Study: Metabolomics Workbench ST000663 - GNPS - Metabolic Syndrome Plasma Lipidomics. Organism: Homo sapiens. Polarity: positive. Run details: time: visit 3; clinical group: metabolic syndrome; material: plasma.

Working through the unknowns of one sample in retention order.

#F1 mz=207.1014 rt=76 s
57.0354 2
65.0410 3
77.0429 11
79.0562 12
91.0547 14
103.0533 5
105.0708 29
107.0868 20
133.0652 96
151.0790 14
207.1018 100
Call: Ion formula probably C12H15O3+. This spectrum alone may not be enough to confirm it.
Assigned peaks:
91.0547 C7H7+ (C5H8O3 lost)
103.0533 C8H7+ (C4H8O3 lost)
133.0652 C9H9O+ (C3H6O2 lost)
207.1018 precursor

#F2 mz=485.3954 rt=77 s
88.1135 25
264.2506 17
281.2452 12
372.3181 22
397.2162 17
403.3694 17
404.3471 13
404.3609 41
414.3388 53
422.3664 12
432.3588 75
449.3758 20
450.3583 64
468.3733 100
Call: Mass differences fit H2O + NH3 to 450.3583, 2 H2O to 449.3758.

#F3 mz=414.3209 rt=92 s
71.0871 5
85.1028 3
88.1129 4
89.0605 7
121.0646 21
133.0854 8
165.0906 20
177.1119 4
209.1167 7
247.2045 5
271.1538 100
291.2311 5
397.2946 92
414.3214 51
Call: Ion C23H44NO5+, likely [M+NH4]+ of C23H40O5; structure open.
Structure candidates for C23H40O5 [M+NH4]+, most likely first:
CCCCCCC(C)(C)c1ccc(OCCOCCOCCOCCO)cc1 (0.30)
something else (0.70)
Assigned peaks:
121.0646 C8H9O+
165.0906 C10H13O2+
209.1167 C12H17O3+
271.1538 C14H23O5+ (C9H21N lost)
397.2946 C23H41O5+ (NH3 lost)
414.3214 precursor

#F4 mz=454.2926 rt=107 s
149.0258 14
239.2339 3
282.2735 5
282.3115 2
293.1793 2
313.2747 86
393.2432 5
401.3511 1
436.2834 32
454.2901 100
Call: Tentatively the lipid LPE 16:0 (C21H44NO7P, [M+H]+).
Assigned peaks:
313.2747 C19H37O3+ (C2H8NO4P lost)
436.2834 C21H43NO6P+ (H2O lost)
454.2901 precursor

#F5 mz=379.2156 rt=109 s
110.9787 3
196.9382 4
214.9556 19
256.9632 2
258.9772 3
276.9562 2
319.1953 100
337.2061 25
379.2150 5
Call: Mass differences fit C2H2O to 337.2061, C2H4O2 to 319.1953.

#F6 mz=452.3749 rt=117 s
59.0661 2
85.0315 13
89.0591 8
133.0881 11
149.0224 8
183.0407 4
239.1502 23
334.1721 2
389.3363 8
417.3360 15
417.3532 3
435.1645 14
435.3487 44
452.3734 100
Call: Mass differences fit NH3 to 435.3487. By mass alone: 89.0591 C4H9O2+. Possible markers: 89.0591 (polyethylene glycol unit).

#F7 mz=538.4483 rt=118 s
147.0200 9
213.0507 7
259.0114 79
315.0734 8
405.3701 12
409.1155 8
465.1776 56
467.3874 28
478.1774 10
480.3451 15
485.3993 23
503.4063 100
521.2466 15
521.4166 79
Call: Ion C32H60NO5+, likely [M+NH4]+ of C32H56O5; structure open.
Assigned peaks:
405.3701 C27H49O2+ (C5H11NO3 lost)
467.3874 C32H51O2+ (H9NO3 lost)
485.3993 C32H53O3+ (2 H2O + NH3 lost)
503.4063 C32H55O4+ (H2O + NH3 lost)
521.4166 C32H57O5+ (NH3 lost)

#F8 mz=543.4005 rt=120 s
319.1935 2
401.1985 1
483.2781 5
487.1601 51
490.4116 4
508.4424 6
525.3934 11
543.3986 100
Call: Ion formula probably C32H56NaO5+. Another ion of the same compound would help confirm this.

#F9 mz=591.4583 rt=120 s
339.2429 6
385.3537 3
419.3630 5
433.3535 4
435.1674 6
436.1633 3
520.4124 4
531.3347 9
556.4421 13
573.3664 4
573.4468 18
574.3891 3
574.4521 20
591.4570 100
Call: Ion formula probably C36H63O6+. This scan alone may not settle the call.

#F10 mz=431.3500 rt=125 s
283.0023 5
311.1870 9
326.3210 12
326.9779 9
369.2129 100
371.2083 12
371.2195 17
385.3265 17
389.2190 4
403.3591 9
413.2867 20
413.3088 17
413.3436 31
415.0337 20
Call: Ion formula probably C28H47O3+. Possibly formed in the source.

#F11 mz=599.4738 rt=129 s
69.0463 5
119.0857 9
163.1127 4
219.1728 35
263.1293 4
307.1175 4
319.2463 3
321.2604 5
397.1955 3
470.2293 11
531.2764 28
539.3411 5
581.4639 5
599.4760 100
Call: Mass differences fit H2O to 581.4639. By mass alone: 119.0857 C9H11+.

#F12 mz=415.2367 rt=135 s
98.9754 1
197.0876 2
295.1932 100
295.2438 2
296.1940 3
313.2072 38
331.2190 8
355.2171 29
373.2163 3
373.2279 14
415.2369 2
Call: Mass differences fit C2H2O to 373.2279, C2H4O2 to 355.2171.

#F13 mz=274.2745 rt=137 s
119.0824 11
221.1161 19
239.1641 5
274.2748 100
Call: Ion formula probably C16H36NO2+. This scan alone may not settle the call.

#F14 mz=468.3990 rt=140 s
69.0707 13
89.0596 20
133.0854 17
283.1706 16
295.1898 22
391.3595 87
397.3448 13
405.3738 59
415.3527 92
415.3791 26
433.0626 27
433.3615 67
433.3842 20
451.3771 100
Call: Mass differences fit H2O + NH3 to 433.3615. By mass alone: 89.0596 C4H9O2+, 69.0707 C5H9+. Possible markers: 89.0596 (polyethylene glycol unit).

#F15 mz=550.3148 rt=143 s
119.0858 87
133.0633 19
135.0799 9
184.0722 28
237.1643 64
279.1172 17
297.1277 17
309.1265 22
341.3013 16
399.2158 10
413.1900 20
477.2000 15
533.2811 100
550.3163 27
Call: By mass alone: 119.0858 C9H11+.

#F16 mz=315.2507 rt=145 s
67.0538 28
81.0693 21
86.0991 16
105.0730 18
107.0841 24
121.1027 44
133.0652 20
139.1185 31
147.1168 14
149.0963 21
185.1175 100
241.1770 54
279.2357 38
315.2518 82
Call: [M+H]+ of C18H34O4; a weak lead is Dibutyl sebacate, CCCCOC(=O)CCCCCCCCC(=O)OCCCC or something close to it.

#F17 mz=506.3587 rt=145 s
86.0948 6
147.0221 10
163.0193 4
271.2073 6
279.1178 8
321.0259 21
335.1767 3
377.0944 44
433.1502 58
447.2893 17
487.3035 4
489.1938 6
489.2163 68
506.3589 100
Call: Ion formula probably C26H53NO6P+. Some main peaks are unassigned, so the spectrum may be mixed.

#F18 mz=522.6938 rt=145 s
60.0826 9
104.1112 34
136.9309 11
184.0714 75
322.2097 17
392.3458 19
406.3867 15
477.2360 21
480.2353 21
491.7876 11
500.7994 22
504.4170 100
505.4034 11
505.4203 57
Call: Unassigned.

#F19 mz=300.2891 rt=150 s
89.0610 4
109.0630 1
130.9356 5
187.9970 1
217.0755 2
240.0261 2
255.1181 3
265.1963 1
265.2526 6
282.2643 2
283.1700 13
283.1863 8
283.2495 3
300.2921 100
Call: Mass differences fit H2O + NH3 to 265.2526.

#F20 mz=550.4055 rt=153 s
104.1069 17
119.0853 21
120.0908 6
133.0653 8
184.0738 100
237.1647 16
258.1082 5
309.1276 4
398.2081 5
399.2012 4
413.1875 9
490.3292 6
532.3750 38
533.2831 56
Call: By mass alone: 119.0853 C9H11+, 104.1069 C5H14NO+. Possible markers: 104.1069 (choline).

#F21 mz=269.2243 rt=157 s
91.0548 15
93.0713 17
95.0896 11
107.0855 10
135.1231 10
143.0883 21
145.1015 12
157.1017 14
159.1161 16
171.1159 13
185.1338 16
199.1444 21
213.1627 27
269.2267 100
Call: Composition C20H29+; not identified further.

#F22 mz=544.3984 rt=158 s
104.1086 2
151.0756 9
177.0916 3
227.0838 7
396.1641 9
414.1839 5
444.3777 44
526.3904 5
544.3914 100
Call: Candidate ion formulas, none certain: C33H54NO5+ (score 0.81, explains 71%); C30H58NO5S+ (score 0.17, explains 71%). If C33H54NO5+: fragment formulas: 526.3904 C33H52NO4+, 227.0838 C18H11+, 177.0916 C11H13O2+, 151.0756 C9H11O2+. Mass differences fit H2O to 526.3904.

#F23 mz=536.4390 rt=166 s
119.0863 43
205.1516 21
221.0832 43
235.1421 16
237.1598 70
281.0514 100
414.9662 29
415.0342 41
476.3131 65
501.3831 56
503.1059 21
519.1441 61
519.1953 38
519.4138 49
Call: Mass differences fit NH3 to 519.4138. By mass alone: 119.0863 C9H11+.

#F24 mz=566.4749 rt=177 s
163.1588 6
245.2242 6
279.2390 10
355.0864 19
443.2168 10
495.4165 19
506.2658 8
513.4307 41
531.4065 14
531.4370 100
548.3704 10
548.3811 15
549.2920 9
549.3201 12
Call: Ion formula probably C34H64NO5+.
Assigned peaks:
245.2242 C18H29+
495.4165 C34H55O2+ (H9NO3 lost)
513.4307 C34H57O3+ (2 H2O + NH3 lost)
531.4370 C34H59O4+ (H2O + NH3 lost)

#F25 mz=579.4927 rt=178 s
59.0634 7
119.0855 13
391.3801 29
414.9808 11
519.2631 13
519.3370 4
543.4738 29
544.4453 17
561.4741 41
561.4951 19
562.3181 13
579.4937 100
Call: Ion formula probably C36H67O5+. This scan alone may not settle the call.

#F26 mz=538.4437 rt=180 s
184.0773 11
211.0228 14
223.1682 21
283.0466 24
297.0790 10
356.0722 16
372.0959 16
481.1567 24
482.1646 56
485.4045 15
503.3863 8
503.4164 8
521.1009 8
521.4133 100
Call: Ion formula probably C32H60NO5+.

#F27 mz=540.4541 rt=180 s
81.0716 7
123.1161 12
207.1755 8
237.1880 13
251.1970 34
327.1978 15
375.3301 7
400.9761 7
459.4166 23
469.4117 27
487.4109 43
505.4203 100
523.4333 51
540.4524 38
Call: Mass differences fit H2O + NH3 to 505.4203. By mass alone: 123.1161 C9H15+.

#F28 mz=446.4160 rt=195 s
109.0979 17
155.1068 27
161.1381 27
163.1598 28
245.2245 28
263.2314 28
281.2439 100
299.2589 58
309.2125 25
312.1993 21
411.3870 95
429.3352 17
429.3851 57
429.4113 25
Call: Ion formula probably C26H56NO4+. This scan alone may not settle the call. Some main peaks are unassigned, so the spectrum may be mixed.

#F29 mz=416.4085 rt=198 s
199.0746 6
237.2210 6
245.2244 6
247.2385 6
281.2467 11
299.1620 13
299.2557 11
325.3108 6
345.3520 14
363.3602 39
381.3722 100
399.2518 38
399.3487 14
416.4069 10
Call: Ion C25H54NO3+, likely [M+NH4]+ of C25H50O3; structure open. Class: Fatty Acyls. This scan alone may not settle the call.
Structure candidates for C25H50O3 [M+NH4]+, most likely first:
13-hydroxypentacosanoic acid, CCCCCCCCCCCCC(O)CCCCCCCCCCCC(=O)O (in silico) (0.07)
25-hydroxypentacosanoic acid, O=C(O)CCCCCCCCCCCCCCCCCCCCCCCCO (0.07)
24-hydroxypentacosanoic acid, CC(O)CCCCCCCCCCCCCCCCCCCCCCC(=O)O (0.03)
15-Hydroxy-pentacosanoic acid, CCCCCCCCCCC(O)CCCCCCCCCCCCCC(=O)O (0.03)
something else (0.80)
Assigned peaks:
345.3520 C25H45+ (H9NO3 lost)
363.3602 C25H47O+ (2 H2O + NH3 lost)
381.3722 C25H49O2+ (H2O + NH3 lost)
416.4069 precursor
